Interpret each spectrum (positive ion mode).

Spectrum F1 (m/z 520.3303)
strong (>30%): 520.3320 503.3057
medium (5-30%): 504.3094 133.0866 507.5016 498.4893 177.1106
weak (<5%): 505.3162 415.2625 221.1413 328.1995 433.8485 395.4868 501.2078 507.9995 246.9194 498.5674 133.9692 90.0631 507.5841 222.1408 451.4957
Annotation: [M+NH4]+ of C22H46O12, probably undecaethylene glycol, OCCOCCOCCOCCOCCOCCOCCOCCOCCOCCOCCO. A better scan would help confirm this. Elutes at 2.8 min.
Possible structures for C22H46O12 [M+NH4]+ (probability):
- undecaethylene glycol, OCCOCCOCCOCCOCCOCCOCCOCCOCCOCCOCCO, p=0.77
- other, p=0.23
Assigned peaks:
- m/z 133.0866 C6H13O3+ (*CCOCCOCCO)
- m/z 177.1106 C8H17O4+ (*CCOCCOCCOCCO)
- m/z 328.1995 C13H30NO8+
- m/z 503.3057 C22H47O12+ (loss of NH3)
- m/z 520.3320 C22H50NO12+ (precursor)

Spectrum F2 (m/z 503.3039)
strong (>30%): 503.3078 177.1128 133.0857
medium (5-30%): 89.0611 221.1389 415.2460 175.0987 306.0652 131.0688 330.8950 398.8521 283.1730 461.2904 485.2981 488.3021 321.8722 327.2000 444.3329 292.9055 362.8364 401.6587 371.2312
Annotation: [M+H]+ of C22H46O12, probably undecaethylene glycol, OCCOCCOCCOCCOCCOCCOCCOCCOCCOCCOCCO. Elutes at 2.8 min.
Possible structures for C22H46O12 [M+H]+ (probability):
- undecaethylene glycol, OCCOCCOCCOCCOCCOCCOCCOCCOCCOCCOCCO, p=0.83
- other, p=0.17
Assigned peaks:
- m/z 89.0611 C4H9O2+ (*CCOCCO)
- m/z 131.0688 C6H11O3+
- m/z 133.0857 C6H13O3+ (*CCOCCOCCO)
- m/z 175.0987 C8H15O4+
- m/z 177.1128 C8H17O4+ (*CCOCCOCCOCCO)
- m/z 221.1389 C10H21O5+ (*CCOCCOCCOCCOCCO)
- m/z 283.1730 C12H27O7+ (*OCCOCCOCCOCCOCCOCCO)
- m/z 327.2000 C14H31O8+ (*OCCOCCOCCOCCOCCOCCOCCO)
- m/z 371.2312 C16H35O9+ (*OCCOCCOCCOCCOCCOCCOCCOCCO)
- m/z 485.2981 C22H45O11+ (loss of H2O)
- m/z 503.3078 C22H47O12+ (precursor)

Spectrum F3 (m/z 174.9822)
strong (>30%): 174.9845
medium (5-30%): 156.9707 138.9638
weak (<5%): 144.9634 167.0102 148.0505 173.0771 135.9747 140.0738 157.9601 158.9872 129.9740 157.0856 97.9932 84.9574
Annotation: Reads as inorganic or metal-containing ion. A better scan would help confirm this. Elutes at 2.8 min.

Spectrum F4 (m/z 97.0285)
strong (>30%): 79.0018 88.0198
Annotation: Tentative composition C5H5O2+. A better scan would help confirm this. Elutes at 2.8 min.

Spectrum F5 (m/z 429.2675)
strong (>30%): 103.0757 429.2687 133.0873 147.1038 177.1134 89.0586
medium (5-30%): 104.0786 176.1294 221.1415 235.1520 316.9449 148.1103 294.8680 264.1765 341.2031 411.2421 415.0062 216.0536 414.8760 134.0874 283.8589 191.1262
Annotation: Tentative composition C19H41O10+. Elutes at 2.9 min.
Assigned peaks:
- m/z 89.0586 C4H9O2+
- m/z 103.0757 C5H11O2+
- m/z 133.0873 C6H13O3+
- m/z 177.1134 C8H17O4+
- m/z 191.1262 C9H19O4+
- m/z 235.1520 C11H23O5+
- m/z 429.2687 C19H41O10+ (precursor)

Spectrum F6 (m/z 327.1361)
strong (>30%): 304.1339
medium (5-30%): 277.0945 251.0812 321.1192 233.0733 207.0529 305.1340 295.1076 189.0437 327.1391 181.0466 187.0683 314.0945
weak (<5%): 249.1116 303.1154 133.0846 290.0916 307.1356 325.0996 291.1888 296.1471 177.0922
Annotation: Reads as metal adduct ion. Elutes at 2.9 min.

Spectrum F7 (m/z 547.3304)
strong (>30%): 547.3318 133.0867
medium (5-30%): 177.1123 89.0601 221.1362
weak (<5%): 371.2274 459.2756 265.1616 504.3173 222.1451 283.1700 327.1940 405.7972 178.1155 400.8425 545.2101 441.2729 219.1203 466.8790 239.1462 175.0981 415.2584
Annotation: Tentatively dodecaethylene glycol, OCCOCCOCCOCCOCCOCCOCCOCCOCCOCCOCCOCCO (C24H50O13, [M+H]+). Elutes at 2.9 min.
Possible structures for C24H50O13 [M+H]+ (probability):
- dodecaethylene glycol, OCCOCCOCCOCCOCCOCCOCCOCCOCCOCCOCCOCCO, p=0.65
- other, p=0.35
Assigned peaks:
- m/z 89.0601 C4H9O2+
- m/z 133.0867 C6H13O3+
- m/z 175.0981 C8H15O4+
- m/z 177.1123 C8H17O4+
- m/z 221.1362 C10H21O5+
- m/z 265.1616 C19H21O+
- m/z 283.1700 C19H23O2+
- m/z 371.2274 C16H35O9+
- m/z 415.2584 C18H39O10+
- m/z 441.2729 C20H41O10+
- m/z 459.2756 C20H43O11+ (loss of C4H8O2)
- m/z 547.3318 C24H51O13+ (precursor)

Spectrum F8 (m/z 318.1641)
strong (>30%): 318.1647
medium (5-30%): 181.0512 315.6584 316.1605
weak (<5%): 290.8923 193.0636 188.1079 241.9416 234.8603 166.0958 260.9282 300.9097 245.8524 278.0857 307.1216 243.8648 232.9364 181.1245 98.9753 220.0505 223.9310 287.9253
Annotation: Tentative composition C16H25NNaO4+. Another ion of the same compound would help confirm this. Elutes at 2.9 min.

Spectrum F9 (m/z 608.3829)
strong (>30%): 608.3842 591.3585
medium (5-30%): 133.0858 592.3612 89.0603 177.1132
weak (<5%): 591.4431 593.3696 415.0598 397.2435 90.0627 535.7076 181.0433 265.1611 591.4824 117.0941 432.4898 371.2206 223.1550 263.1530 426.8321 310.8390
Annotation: Tentatively HO-PEG13-OH, OCCOCCOCCOCCOCCOCCOCCOCCOCCOCCOCCOCCOCCO (C26H54O14, [M+NH4]+). Elutes at 3.0 min.
Possible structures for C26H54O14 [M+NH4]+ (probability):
- HO-PEG13-OH, OCCOCCOCCOCCOCCOCCOCCOCCOCCOCCOCCOCCOCCO, p=0.64
- other, p=0.36
Assigned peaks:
- m/z 89.0603 C4H9O2+
- m/z 133.0858 C6H13O3+
- m/z 177.1132 C8H17O4+
- m/z 265.1611 C19H21O+
- m/z 591.3585 C26H55O14+ (loss of NH3)
- m/z 608.3842 C26H58NO14+ (precursor)

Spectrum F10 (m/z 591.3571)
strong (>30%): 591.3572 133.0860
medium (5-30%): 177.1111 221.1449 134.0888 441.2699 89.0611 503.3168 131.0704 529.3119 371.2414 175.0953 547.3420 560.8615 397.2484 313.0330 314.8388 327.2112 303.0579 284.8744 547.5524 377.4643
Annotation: [M+H]+ of C26H54O14, probably HO-PEG13-OH, OCCOCCOCCOCCOCCOCCOCCOCCOCCOCCOCCOCCOCCO. Elutes at 3.0 min.
Possible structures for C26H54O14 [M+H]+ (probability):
- HO-PEG13-OH, OCCOCCOCCOCCOCCOCCOCCOCCOCCOCCOCCOCCOCCO, p=0.83
- other, p=0.17
Assigned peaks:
- m/z 89.0611 C4H9O2+ (*CCOCCO)
- m/z 131.0704 C6H11O3+
- m/z 133.0860 C6H13O3+ (*CCOCCOCCO)
- m/z 175.0953 C8H15O4+
- m/z 177.1111 C8H17O4+ (*CCOCCOCCOCCO)
- m/z 303.0579 C8H15O12+
- m/z 441.2699 C20H41O10+ (*CCOCCOCCOCCOCCOCCOCCOCCOCCOCCO)
- m/z 591.3572 C26H55O14+ (precursor)

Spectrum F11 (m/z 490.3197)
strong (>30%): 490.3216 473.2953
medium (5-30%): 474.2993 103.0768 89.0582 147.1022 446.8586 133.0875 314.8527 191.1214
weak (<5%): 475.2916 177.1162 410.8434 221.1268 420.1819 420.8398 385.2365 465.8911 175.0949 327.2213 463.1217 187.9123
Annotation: Tentatively COCCOCCOCCOCCOCCOCCOCCOCCOCCOCCO (C21H44O11, [M+NH4]+). A better scan would help confirm this. Elutes at 3.0 min.
Possible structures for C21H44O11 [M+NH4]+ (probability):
- COCCOCCOCCOCCOCCOCCOCCOCCOCCOCCO, p=0.60
- other, p=0.40
Assigned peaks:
- m/z 89.0582 C4H9O2+
- m/z 103.0768 C5H11O2+
- m/z 133.0875 C6H13O3+
- m/z 147.1022 C7H15O3+
- m/z 175.0949 C8H15O4+
- m/z 473.2953 C21H45O11+ (loss of NH3)
- m/z 490.3216 C21H48NO11+ (precursor)

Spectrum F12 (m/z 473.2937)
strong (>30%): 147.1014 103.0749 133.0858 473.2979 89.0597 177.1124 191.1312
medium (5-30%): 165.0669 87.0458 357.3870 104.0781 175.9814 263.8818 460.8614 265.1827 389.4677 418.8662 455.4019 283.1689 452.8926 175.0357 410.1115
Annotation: C21H45O11+; most likely C21H44O11 as [M+H]+. No structure assigned. Elutes at 3.0 min.

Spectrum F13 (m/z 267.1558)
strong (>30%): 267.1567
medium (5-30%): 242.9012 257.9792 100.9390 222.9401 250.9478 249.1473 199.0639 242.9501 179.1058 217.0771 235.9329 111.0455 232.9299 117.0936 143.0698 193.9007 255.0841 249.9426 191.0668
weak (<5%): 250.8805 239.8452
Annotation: Tentative composition C13H24NaO4+. A better scan would help confirm this. Elutes at 3.0 min.

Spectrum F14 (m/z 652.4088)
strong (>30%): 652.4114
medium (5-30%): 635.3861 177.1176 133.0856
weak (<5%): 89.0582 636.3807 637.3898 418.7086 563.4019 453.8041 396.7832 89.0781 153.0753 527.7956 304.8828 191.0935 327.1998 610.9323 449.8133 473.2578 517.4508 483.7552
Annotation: [M+NH4]+ of C28H58O15, probably HO-PEG14-OH, OCCOCCOCCOCCOCCOCCOCCOCCOCCOCCOCCOCCOCCOCCO. A better scan would help confirm this. Elutes at 3.0 min.
Possible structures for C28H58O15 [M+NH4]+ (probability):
- HO-PEG14-OH, OCCOCCOCCOCCOCCOCCOCCOCCOCCOCCOCCOCCOCCOCCO, p=0.77
- other, p=0.23
Assigned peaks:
- m/z 89.0582 C4H9O2+ (*CCOCCO)
- m/z 133.0856 C6H13O3+ (*CCOCCOCCO)
- m/z 153.0753 C5H13O5+
- m/z 191.0935 C8H15O5+
- m/z 327.1998 C14H31O8+ (*OCCOCCOCCOCCOCCOCCOCCO)
- m/z 635.3861 C28H59O15+ (loss of NH3)
- m/z 636.3807 C27H58NO15+ (loss of CH4)
- m/z 652.4114 C28H62NO15+ (precursor)

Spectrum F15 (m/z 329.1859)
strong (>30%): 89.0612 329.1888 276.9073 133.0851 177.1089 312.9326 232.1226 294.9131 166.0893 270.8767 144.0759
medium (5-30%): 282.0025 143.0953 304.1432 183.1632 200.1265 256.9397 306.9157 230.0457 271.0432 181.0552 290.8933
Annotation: Tentative composition C19H25N2O3+. A better scan would help confirm this. Some main peaks are unassigned, so the spectrum may be mixed. Elutes at 3.0 min.

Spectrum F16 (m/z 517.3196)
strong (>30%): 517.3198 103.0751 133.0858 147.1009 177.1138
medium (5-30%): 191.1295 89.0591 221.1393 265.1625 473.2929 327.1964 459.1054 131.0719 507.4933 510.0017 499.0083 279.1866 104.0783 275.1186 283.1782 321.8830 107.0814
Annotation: C23H49O12+; most likely C23H48O12 as [M+H]+. No structure assigned. A better scan would help confirm this. Elutes at 3.1 min.
Possible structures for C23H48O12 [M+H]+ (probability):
- COCCOCCOCCOCCOCCOCCOCCOCCOCCOCCOCCO, p=0.28
- OCCCOCCOCCOCCOCCOCCOCCOCCOCCOCCOCCO, p=0.04
- other, p=0.68
Assigned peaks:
- m/z 89.0591 C4H9O2+
- m/z 103.0751 C5H11O2+
- m/z 131.0719 C6H11O3+
- m/z 133.0858 C6H13O3+
- m/z 147.1009 C7H15O3+
- m/z 177.1138 C8H17O4+
- m/z 191.1295 C9H19O4+
- m/z 221.1393 C10H21O5+
- m/z 265.1625 C12H25O6+
- m/z 283.1782 C12H27O7+
- m/z 473.2929 C21H45O11+ (loss of C2H4O)
- m/z 517.3198 C23H49O12+ (precursor)

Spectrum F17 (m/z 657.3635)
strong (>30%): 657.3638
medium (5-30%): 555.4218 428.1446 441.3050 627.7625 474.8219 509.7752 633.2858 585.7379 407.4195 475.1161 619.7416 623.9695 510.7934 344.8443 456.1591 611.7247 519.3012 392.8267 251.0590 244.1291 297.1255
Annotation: Tentative composition C28H58NaO15+. Another ion of the same compound would help confirm this. Elutes at 3.1 min.

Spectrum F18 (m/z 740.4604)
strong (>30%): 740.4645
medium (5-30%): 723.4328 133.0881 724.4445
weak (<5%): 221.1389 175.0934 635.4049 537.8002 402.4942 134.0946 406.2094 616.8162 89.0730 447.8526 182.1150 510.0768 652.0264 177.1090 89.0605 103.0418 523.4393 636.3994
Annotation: Tentative composition C32H70NO17+. A better scan would help confirm this. Elutes at 3.2 min.

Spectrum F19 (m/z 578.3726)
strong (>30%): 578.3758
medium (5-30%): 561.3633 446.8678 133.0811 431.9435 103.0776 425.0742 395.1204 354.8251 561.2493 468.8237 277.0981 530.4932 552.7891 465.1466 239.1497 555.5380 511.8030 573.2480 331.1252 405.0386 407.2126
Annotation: Tentative composition C25H56NO13+. A better scan would help confirm this. Elutes at 3.2 min.

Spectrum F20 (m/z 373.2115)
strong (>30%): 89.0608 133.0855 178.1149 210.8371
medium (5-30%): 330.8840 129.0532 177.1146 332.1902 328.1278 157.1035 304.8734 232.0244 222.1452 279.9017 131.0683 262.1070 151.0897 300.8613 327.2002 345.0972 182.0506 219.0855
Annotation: Tentative composition C15H33O10+. A better scan would help confirm this. Some main peaks are unassigned, so the spectrum may be mixed. Elutes at 3.2 min.

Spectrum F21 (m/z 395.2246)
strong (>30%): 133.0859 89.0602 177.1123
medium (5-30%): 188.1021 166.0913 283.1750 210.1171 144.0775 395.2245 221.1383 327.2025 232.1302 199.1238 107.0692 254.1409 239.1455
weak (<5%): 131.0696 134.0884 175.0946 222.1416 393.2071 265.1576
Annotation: Small ions: 107.0692 C4H11O3+, 89.0602 C4H9O2+. Possible markers: 89.0602 (polyethylene glycol unit). Elutes at 3.2 min.

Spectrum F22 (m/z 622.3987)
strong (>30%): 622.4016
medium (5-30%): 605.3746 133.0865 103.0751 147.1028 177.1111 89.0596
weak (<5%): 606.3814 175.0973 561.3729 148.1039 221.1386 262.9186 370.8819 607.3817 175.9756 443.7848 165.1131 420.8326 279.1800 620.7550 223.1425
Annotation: Tentatively COCCOCCOCCOCCOCCOCCOCCOCCOCCOCCOCCOCCOCCO (C27H56O14, [M+NH4]+). A better scan would help confirm this. Elutes at 3.2 min.
Possible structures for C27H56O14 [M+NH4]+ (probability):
- COCCOCCOCCOCCOCCOCCOCCOCCOCCOCCOCCOCCOCCO, p=0.66
- other, p=0.34
Assigned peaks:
- m/z 89.0596 C4H9O2+
- m/z 103.0751 C5H11O2+
- m/z 133.0865 C6H13O3+
- m/z 147.1028 C7H15O3+
- m/z 165.1131 C7H17O4+
- m/z 175.0973 C8H15O4+
- m/z 177.1111 C8H17O4+
- m/z 221.1386 C10H21O5+
- m/z 279.1800 C13H27O6+
- m/z 605.3746 C27H57O14+ (loss of NH3)
- m/z 622.4016 C27H60NO14+ (precursor)

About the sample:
Organism: Homo sapiens
Instrument: maXis
Study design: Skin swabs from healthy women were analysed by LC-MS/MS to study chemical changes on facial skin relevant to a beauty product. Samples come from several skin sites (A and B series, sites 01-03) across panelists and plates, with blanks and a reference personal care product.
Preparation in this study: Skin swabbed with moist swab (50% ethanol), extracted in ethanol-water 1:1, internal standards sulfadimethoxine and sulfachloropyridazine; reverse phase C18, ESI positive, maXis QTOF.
Run details: method: C18 reverse phase, ESI positive, maXis; material: facial skin swab; extract: ethanol-water 1:1; clinical group: healthy
Study: Shiseido skin samples
MassIVE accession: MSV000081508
